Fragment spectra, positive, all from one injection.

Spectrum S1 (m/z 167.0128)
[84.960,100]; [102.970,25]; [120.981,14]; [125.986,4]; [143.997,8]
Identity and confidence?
Likely inorganic or metal-containing ion. Confidence 0.80. RT = 3.6 min

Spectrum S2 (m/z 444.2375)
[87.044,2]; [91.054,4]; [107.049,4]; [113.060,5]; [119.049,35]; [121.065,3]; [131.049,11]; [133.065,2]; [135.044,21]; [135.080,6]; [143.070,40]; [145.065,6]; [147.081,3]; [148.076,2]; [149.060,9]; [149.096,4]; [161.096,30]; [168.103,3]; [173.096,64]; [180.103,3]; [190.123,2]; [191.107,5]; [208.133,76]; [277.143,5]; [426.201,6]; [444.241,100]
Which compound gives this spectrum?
Ranked ion formulas (unconfirmed): C25H34NO6+ (94% of fragment height). Under C25H34NO6+: fragments: 277.143 C16H21O4+, 208.133 C12H18NO2+, 191.107 C12H15O2+, 180.103 C10H14NO2+, 173.096 C12H13O+, 161.096 C11H13O+, 149.096 C10H13O+, 149.060 C9H9O2+, 147.081 C10H11O+, 145.065 C10H9O+, 143.070 C7H11O3+, 135.080 C9H11O+, 135.044 C8H7O2+, 131.049 C9H7O+, 121.065 C8H9O+, 119.049 C8H7O+, 113.060 C6H9O2+, 107.049 C7H7O+, 91.054 C7H7+. RT = 3.6 min

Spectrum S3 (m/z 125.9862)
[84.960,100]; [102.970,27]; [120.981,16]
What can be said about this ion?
Probably not a sample metabolite as such: calcium adduct ion, CaC3H4NO2+. Confidence 0.65. RT = 3.3 min

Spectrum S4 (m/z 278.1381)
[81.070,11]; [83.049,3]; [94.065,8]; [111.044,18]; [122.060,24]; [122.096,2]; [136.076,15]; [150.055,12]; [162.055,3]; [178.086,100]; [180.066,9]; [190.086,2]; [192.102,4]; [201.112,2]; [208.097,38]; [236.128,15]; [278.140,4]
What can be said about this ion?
Likely formula C15H19NO4 ([M+H]+, ion C15H20NO4+). Confidence 0.72. RT = 3.2 min.
Fragment ions: m/z 81.070 C6H9+; m/z 94.065 C6H8N+; m/z 111.044 C6H7O2+; m/z 122.060 C7H8NO+; m/z 136.076 C8H10NO+; m/z 150.055 C8H8NO2+; m/z 178.086 C10H12NO2+; m/z 180.066 C9H10NO3+; m/z 208.097 C11H14NO3+; m/z 236.128 C13H18NO3+; m/z 278.140 C15H20NO4+ precursor

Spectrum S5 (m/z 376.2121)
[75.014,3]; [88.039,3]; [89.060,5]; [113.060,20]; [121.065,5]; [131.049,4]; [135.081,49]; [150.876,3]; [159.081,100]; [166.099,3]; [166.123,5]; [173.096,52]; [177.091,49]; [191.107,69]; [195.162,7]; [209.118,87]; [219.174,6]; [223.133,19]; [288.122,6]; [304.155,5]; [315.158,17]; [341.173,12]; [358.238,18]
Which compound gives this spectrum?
Likely Bisphenol A (2,3-dihydroxypropyl) glycidyl ether, CC(C)(c1ccc(OCC(O)CO)cc1)c1ccc(OCC2CO2)cc1 or a close isomer (C21H26O5, [M+NH4]+). Likely class: Benzene and substituted derivatives. Confidence 0.90. RT = 3.4 min.
Chance of each structure for C21H26O5 [M+NH4]+: 0.38 Bisphenol A (2,3-dihydroxypropyl) glycidyl ether, CC(C)(c1ccc(OCC(O)CO)cc1)c1ccc(OCC2CO2)cc1; 0.05 COC(O)COc1ccc(C(C)(C)c2ccc(OCC3CO3)cc2)cc1; 0.57 not listed
Fragment ions: m/z 113.060 C6H9O2+; m/z 121.065 C8H9O+; m/z 131.049 C9H7O+; m/z 135.081 C9H11O+; m/z 159.081 C11H11O+; m/z 166.123 C10H16NO+; m/z 173.096 C12H13O+; m/z 177.091 C11H13O2+; m/z 191.107 C12H15O2+; m/z 209.118 C12H17O3+; m/z 219.174 C15H23O+; m/z 223.133 C13H19O3+; m/z 304.155 C17H22NO4+; m/z 315.158 C19H23O4+

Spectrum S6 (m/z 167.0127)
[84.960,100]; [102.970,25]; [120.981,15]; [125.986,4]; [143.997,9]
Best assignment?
Likely inorganic or metal-containing ion. Confidence 0.80. RT = 3.2 min

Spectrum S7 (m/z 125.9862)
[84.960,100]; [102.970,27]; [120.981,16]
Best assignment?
Probably not a sample metabolite as such: calcium adduct ion, CaC3H4NO2+. Confidence 0.65. RT = 3.6 min

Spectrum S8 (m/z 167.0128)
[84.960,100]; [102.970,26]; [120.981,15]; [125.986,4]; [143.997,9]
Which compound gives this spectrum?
Likely inorganic or metal-containing ion. Confidence 0.80. RT = 3.3 min

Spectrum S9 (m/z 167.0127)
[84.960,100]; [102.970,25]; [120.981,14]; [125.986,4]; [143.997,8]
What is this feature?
Likely inorganic or metal-containing ion. Confidence 0.80. RT = 3.5 min

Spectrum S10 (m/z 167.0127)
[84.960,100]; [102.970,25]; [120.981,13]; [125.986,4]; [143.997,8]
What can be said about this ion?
Likely inorganic or metal-containing ion. Confidence 0.80. RT = 3.7 min

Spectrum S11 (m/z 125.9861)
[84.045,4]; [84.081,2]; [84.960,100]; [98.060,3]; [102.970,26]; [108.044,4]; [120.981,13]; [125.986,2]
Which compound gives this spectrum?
Probably not a sample metabolite as such: calcium adduct ion, CaC3H4NO2+. Confidence 0.65. RT = 3.7 min

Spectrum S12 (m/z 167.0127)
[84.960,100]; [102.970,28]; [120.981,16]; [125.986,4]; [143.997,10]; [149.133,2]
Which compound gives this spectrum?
Likely inorganic or metal-containing ion. Confidence 0.80. RT = 3.8 min

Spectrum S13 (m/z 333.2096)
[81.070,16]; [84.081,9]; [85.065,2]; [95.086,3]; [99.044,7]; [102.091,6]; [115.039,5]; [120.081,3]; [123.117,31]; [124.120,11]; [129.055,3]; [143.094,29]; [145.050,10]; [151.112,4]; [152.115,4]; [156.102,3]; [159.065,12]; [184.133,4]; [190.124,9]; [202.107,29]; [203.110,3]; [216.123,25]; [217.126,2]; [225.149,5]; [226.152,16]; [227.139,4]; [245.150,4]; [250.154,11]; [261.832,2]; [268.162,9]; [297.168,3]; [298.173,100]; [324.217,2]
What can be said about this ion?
Ion formula probably C16H30NO6+. What was isolated is the M+1 isotope of that ion. Confidence 0.87. RT = 3.2 min

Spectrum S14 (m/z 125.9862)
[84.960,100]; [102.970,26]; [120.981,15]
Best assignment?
Probably not a sample metabolite as such: calcium adduct ion, CaC3H4NO2+. Confidence 0.65. RT = 3.5 min

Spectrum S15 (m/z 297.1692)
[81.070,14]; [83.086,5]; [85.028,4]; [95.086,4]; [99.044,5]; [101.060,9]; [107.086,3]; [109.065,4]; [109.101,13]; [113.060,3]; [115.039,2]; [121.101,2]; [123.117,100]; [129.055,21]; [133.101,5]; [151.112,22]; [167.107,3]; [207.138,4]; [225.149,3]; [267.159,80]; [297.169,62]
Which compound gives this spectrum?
Ion formula probably C16H25O5+. Confidence 0.61. RT = 3.2 min.
Fragment ions: m/z 81.070 C6H9+; m/z 83.086 C6H11+; m/z 95.086 C7H11+; m/z 99.044 C5H7O2+; m/z 101.060 C5H9O2+; m/z 109.065 C7H9O+; m/z 109.101 C8H13+; m/z 123.117 C9H15+; m/z 129.055 C6H9O3+; m/z 133.101 C10H13+; m/z 151.112 C10H15O+; m/z 267.159 C15H23O4+; m/z 297.169 C16H25O5+ precursor

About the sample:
Sample origin: Homo sapiens
Instrument: Q Exactive
Run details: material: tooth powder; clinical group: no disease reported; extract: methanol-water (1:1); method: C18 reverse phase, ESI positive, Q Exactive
Study: phase2 1000 teeth
